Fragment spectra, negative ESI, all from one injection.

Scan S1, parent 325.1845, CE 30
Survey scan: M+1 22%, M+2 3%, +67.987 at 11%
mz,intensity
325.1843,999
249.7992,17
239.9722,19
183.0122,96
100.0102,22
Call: Tentative composition C18H29O3S-. Confidence 0.52. RT 11.6 min.
Peak formulas, by exact mass: 183.0122 = C8H7O3S- | 325.1843 = precursor
Candidates for C18H30O3S [M-H]-, with the chance of each: 30% Dodecylbenzenesulfonic acid, CCCCCCCCCCCCc1ccc(S(=O)(=O)O)cc1 | 3% 4-dodecan-3-ylbenzenesulfonic acid, CCCCCCCCCC(CC)c1ccc(S(=O)(=O)O)cc1 | 3% 2-dodecylbenzenesulfonic acid, CCCCCCCCCCCCc1ccccc1S(=O)(=O)O | 64% other

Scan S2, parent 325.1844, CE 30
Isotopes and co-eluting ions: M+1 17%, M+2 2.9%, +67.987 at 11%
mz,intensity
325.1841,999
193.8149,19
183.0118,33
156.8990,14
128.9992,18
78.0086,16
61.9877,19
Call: Tentative composition C18H29O3S-. RT 11.9 min.

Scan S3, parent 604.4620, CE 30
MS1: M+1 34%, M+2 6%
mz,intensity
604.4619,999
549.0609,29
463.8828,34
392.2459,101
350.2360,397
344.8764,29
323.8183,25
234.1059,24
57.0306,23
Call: Tentative formulas, best first: C33H66NO6S- 0.08. RT 11.9 min.

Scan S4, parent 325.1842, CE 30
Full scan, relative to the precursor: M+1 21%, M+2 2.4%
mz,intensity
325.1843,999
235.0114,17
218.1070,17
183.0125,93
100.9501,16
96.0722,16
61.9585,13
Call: C18H29O3S-; most likely C18H30O3S as [M-H]-. No structure assigned. Class: Benzene and substituted derivatives. Confidence 0.82. RT 12.0 min.
Peak formulas, by exact mass: 183.0125 = C8H7O3S- | 325.1843 = precursor
Candidates for C18H30O3S [M-H]-, with the chance of each: 30% Dodecylbenzenesulfonic acid, CCCCCCCCCCCCc1ccc(S(=O)(=O)O)cc1 | 6% 2-dodecylbenzenesulfonic acid, CCCCCCCCCCCCc1ccccc1S(=O)(=O)O | 5% 4-dodecan-3-ylbenzenesulfonic acid, CCCCCCCCCC(CC)c1ccc(S(=O)(=O)O)cc1 | 59% other

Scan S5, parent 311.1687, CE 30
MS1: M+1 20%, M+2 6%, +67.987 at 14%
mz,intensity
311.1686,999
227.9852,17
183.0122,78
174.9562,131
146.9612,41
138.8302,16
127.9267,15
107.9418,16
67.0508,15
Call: Tentative composition C17H27O3S-. This spectrum alone may not be enough to confirm it. RT 12.1 min.

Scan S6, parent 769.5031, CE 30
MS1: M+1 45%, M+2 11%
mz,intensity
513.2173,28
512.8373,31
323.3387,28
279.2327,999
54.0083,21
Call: Tentative composition C42H74O10P-. RT 12.2 min.
Peak formulas, by exact mass: 279.2327 = C18H31O2-

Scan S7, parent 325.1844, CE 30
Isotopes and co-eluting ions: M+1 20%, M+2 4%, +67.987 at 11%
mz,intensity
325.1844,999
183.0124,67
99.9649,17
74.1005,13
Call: C18H29O3S-; most likely C18H30O3S as [M-H]-. No structure assigned. Class: Benzene and substituted derivatives. Confidence 0.84. RT 12.2 min.
Peak formulas, by exact mass: 183.0124 = C8H7O3S- | 325.1844 = precursor
Candidates for C18H30O3S [M-H]-, with the chance of each: 30% Dodecylbenzenesulfonic acid, CCCCCCCCCCCCc1ccc(S(=O)(=O)O)cc1 | 16% 4-dodecan-3-ylbenzenesulfonic acid, CCCCCCCCCC(CC)c1ccc(S(=O)(=O)O)cc1 | 7% 2-dodecylbenzenesulfonic acid, CCCCCCCCCCCCc1ccccc1S(=O)(=O)O | 47% other

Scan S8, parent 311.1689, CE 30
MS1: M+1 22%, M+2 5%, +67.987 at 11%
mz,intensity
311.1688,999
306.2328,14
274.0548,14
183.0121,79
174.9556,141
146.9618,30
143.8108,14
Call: Tentative composition C17H27O3S-. This spectrum alone may not be enough to confirm it. RT 12.4 min.

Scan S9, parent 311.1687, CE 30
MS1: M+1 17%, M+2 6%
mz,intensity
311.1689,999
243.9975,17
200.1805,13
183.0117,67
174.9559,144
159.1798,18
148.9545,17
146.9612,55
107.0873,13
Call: Tentative composition C17H27O3S-. This spectrum alone may not be enough to confirm it. RT 12.6 min.

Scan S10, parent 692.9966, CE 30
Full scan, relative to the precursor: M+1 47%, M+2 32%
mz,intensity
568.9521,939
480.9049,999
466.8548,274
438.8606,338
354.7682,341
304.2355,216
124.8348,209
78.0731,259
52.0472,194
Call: Reads as inorganic or metal-containing ion. A better scan would help confirm this. Confidence 0.78. RT 12.6 min.

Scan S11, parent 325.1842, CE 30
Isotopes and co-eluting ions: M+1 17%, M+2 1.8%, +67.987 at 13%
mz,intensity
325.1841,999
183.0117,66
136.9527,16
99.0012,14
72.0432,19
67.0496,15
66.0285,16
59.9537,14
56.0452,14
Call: C18H29O3S-; most likely C18H30O3S as [M-H]-. No structure assigned. RT 12.6 min.

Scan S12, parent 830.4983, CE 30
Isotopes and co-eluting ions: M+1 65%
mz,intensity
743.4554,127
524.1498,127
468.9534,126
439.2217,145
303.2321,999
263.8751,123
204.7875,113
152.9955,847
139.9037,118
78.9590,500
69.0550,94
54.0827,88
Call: C46H73NO10P-; most likely C46H74NO10P as [M-H]-. No structure assigned. Confidence 0.83. RT 12.8 min.
Peak formulas, by exact mass: 78.9590 = O3P- | 152.9955 = C3H6O5P- | 303.2321 = C20H31O2-

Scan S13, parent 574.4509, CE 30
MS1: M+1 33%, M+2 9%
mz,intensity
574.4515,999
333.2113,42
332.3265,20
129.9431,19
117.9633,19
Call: [M-H]- of C32H65NO5S; a weak lead is Sulfobacin B, CC(C)CCCCCCCCCCCC(=O)NC(CS(=O)(=O)O)C(O)CCCCCCCCCCCC(C)C or something close to it. RT 12.8 min.

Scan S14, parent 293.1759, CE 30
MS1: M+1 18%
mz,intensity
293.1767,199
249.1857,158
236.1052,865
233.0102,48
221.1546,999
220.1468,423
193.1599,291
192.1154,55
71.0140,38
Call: Likely CC(C)(C)C1=CC(O)(CCC(=O)O)C=C(C(C)(C)C)C1=O or a close isomer (C17H26O4, [M-H]-). Confidence 0.82. RT 12.8 min.
Peak formulas, by exact mass: 193.1599 = C13H21O- | 220.1468 = C14H20O2-• | 221.1546 = C14H21O2- (loss of C3H4O2) | 236.1052 = C13H16O4-• | 249.1857 = C16H25O2- (loss of CO2) | 293.1767 = precursor
Candidates for C17H26O4 [M-H]-, with the chance of each: 44% CC(C)(C)C1=CC(O)(CCC(=O)O)C=C(C(C)(C)C)C1=O | 56% other

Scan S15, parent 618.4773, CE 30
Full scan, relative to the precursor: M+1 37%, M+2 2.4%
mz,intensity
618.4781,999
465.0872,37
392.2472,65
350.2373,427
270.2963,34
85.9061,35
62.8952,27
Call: Tentative composition C34H68NO6S-. Confidence 0.83. RT 12.8 min.
Peak formulas, by exact mass: 350.2373 = C17H36NO4S- | 392.2472 = C19H38NO5S- | 618.4781 = precursor
Candidates for C34H69NO6S [M-H]-, with the chance of each: 43% Sulfobacin A, CC(C)CCCCCCCCCCCC(O)CC(=O)NC(CS(=O)(=O)O)C(O)CCCCCCCCCCCC(C)C | 8% CCCCCCCCCCCCCCCC(O)C(=O)NC(CS(=O)(=O)O)C(O)CCCCCCCCCCCCCC | 3% CCCCCCCCCCCCCCCCCC(O)C(CS(=O)(=O)O)NC(=O)C(O)CCCCCCCCCCCC | 46% other

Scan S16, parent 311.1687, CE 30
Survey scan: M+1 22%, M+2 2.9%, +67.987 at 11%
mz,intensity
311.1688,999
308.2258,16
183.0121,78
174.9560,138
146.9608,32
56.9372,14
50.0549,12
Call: Tentative composition C17H27O3S-. A better scan would help confirm this. RT 12.9 min.

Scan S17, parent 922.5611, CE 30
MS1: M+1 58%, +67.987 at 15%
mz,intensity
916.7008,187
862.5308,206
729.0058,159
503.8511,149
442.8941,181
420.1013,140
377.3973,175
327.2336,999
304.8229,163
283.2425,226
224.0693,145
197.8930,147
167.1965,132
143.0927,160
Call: Likely the lipid PC 44:12 (C52H80NO8P, [M+HCOO]-). RT 12.9 min.

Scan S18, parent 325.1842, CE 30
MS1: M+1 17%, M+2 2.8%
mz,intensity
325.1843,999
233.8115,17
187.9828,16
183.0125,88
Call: C18H29O3S-; most likely C18H30O3S as [M-H]-. No structure assigned. Confidence 0.85. RT 12.9 min.
Peak formulas, by exact mass: 183.0125 = C8H7O3S- | 325.1843 = precursor
Candidates for C18H30O3S [M-H]-, with the chance of each: 30% Dodecylbenzenesulfonic acid, CCCCCCCCCCCCc1ccc(S(=O)(=O)O)cc1 | 8% 2-dodecylbenzenesulfonic acid, CCCCCCCCCCCCc1ccccc1S(=O)(=O)O | 8% 4-dodecan-3-ylbenzenesulfonic acid, CCCCCCCCCC(CC)c1ccc(S(=O)(=O)O)cc1 | 54% other

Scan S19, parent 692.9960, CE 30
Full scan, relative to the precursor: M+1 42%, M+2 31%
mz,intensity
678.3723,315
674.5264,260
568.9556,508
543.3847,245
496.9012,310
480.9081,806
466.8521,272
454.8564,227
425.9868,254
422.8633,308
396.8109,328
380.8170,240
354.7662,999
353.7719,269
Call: Reads as inorganic or metal-containing ion. Confidence 0.80. RT 13.0 min.

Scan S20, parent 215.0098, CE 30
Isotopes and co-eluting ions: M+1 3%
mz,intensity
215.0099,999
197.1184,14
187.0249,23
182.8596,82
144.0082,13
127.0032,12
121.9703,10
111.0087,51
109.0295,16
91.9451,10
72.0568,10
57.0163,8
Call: Tentative composition C10H3N2O4-. A better scan would help confirm this. RT 13.0 min.

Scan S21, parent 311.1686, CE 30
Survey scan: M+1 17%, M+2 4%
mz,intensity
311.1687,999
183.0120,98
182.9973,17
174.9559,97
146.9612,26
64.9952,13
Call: Tentative composition C17H27O3S-. RT 13.1 min.

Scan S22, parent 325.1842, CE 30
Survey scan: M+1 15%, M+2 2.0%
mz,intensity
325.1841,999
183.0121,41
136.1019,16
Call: C18H29O3S-; most likely C18H30O3S as [M-H]-. No structure assigned. A better scan would help confirm this. Confidence 0.79. RT 13.1 min.
Peak formulas, by exact mass: 183.0121 = C8H7O3S- | 325.1841 = precursor
Candidates for C18H30O3S [M-H]-, with the chance of each: 28% Dodecylbenzenesulfonic acid, CCCCCCCCCCCCc1ccc(S(=O)(=O)O)cc1 | 6% 2-dodecylbenzenesulfonic acid, CCCCCCCCCCCCc1ccccc1S(=O)(=O)O | 6% 4-dodecan-3-ylbenzenesulfonic acid, CCCCCCCCCC(CC)c1ccc(S(=O)(=O)O)cc1 | 60% other

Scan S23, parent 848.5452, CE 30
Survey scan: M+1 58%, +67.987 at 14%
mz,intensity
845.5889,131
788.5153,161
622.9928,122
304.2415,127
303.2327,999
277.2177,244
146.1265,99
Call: C47H79NO10P-; most likely C46H78NO8P as [M+HCOO]-. No structure assigned. Confidence 0.80. RT 13.1 min.
Peak formulas, by exact mass: 277.2177 = C18H29O2- | 303.2327 = C20H31O2-

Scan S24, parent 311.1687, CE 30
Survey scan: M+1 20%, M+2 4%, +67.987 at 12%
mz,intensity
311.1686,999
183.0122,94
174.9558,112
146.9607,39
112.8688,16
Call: Tentative composition C17H27O3S-. RT 13.3 min.

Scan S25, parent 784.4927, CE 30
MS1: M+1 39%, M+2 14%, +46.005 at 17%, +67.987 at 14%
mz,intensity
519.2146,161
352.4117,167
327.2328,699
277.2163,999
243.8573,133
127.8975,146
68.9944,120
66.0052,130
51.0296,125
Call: Likely the lipid PE 40:9 (C45H72NO8P, [M-H]-). Confidence 0.89. RT 13.3 min.
Peak formulas, by exact mass: 277.2163 = C18H29O2- | 327.2328 = C22H31O2- | 519.2146 = C27H36O8P-

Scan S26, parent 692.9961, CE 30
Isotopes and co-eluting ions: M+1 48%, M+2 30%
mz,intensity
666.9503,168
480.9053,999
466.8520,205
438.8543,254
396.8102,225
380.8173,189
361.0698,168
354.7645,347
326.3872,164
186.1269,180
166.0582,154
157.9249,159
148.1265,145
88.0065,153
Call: Reads as inorganic or metal-containing ion. Confidence 0.65. RT 13.3 min.

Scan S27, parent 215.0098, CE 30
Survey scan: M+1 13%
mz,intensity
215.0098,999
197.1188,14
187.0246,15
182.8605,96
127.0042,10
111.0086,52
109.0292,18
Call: Reads as inorganic or metal-containing ion. Confidence 0.80. RT 13.3 min.

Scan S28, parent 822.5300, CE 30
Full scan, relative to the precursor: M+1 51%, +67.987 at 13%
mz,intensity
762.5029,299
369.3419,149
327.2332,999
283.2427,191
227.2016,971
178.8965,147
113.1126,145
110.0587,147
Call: Tentatively the lipid PC 36:6 (C44H76NO8P, [M+HCOO]-). Confidence 0.56. RT 13.4 min.
Peak formulas, by exact mass: 227.2016 = C14H27O2- | 283.2427 = C21H31- | 327.2332 = C22H31O2-

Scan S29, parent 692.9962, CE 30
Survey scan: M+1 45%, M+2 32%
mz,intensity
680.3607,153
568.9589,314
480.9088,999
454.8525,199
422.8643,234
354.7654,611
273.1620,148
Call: Reads as inorganic or metal-containing ion. Confidence 0.80. RT 13.5 min.

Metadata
Instrument: Thermo Q Exactive Orbitrap
Run type: pooled QC
Method: negative mode
Sample: material: Heart; treatment: Control Diet; sample source: Heart
Title: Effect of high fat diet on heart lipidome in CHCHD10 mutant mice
